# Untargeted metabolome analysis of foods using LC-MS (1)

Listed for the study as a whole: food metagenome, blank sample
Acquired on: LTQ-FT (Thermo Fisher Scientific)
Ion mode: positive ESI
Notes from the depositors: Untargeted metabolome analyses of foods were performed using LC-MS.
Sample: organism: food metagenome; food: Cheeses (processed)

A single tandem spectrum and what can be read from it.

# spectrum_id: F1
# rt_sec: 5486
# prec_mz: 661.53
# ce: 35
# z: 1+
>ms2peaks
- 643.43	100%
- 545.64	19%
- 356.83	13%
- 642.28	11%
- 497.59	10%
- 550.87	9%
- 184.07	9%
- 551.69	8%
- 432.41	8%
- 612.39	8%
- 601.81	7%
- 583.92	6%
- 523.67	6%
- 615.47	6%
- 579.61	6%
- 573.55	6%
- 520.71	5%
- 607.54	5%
Tentative composition C36H74N2O6P+.
